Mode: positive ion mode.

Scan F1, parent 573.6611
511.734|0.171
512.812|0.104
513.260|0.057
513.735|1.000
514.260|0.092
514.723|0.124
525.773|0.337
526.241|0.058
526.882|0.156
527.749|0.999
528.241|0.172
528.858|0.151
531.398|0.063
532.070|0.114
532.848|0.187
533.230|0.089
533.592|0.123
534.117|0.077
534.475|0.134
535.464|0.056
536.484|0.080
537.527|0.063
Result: Likely inorganic or metal-containing ion. Confidence 0.65. Retention 1124 s.

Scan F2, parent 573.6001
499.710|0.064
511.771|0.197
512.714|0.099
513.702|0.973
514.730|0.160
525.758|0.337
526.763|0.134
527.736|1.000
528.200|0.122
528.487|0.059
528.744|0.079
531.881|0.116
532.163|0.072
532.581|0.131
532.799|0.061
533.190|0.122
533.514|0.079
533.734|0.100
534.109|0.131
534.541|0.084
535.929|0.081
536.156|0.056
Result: Likely inorganic or metal-containing ion. Confidence 0.65. Retention 1130 s.

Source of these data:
Organism: Fungi
Mass spectrometer: amaZon X
Study design: Crude extracts of many fungal strains isolated from plant root endosphere were profiled by UPLC-ESI-MS/MS for chemotaxonomy. Each run is a different strain in pure culture.
Preparation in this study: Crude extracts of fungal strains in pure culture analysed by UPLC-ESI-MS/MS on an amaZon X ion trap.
Material: crude extract of pure fungal culture
Setting: root endosphere isolate
Method: UPLC-ESI-MS/MS, amaZon X
Study: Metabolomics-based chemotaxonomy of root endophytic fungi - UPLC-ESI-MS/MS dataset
Tags: Endophytes, Fungi
Accession: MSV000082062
